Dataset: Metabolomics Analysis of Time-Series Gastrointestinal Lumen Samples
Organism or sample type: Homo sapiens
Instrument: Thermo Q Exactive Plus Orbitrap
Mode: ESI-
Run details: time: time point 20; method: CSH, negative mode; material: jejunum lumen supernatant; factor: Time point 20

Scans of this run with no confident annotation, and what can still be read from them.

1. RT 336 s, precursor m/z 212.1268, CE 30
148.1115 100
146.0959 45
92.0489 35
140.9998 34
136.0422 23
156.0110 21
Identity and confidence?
No confident match or formula. The spectrum may be mixed.

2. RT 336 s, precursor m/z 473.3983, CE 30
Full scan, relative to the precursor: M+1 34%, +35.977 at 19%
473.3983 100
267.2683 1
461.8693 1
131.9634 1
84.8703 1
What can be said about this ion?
The ion is C31H53O3-. This scan alone may not settle the call.

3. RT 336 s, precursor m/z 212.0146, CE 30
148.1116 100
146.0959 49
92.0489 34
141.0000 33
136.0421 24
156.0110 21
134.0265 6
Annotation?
Unknown. The spectrum may be mixed.

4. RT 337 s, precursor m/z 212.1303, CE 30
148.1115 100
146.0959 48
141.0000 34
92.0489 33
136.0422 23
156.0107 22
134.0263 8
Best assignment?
Unknown. The spectrum may be mixed.

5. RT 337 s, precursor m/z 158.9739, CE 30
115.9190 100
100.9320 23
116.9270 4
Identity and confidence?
Reads as inorganic or metal-containing ion. (p = 0.80)

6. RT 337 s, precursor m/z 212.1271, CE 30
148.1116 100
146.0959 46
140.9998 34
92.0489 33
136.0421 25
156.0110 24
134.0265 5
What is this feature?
Unknown. The spectrum may be mixed.

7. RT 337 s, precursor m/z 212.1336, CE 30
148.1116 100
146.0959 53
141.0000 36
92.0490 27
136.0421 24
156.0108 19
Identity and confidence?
Unassigned. The spectrum may be mixed.

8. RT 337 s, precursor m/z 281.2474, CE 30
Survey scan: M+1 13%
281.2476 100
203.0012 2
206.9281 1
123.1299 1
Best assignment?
Ion formula probably C18H33O2-. This scan alone may not settle the call.

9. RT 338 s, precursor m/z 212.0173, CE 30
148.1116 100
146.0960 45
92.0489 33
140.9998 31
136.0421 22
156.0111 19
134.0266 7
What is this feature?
Unknown. The spectrum may be mixed.

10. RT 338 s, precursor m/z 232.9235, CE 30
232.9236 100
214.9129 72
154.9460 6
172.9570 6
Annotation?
Reads as inorganic or metal-containing ion. (p = 0.80)

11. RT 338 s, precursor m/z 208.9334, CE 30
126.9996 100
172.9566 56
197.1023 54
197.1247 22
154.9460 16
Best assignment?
Reads as inorganic or metal-containing ion. This scan alone may not settle the call. (p = 0.77)

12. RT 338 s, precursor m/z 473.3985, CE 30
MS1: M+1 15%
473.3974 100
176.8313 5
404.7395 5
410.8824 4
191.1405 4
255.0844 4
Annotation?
Ion formula probably C31H53O3-. This scan alone may not settle the call.

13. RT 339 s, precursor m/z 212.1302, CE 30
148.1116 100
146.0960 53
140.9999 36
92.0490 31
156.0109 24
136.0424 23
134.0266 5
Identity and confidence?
No annotation.

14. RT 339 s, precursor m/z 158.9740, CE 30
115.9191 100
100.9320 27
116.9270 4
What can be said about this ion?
Reads as inorganic or metal-containing ion. (p = 0.80)

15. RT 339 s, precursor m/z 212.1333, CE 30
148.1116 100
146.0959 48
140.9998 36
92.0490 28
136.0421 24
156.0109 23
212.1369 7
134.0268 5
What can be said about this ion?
Unknown. The spectrum may be mixed.
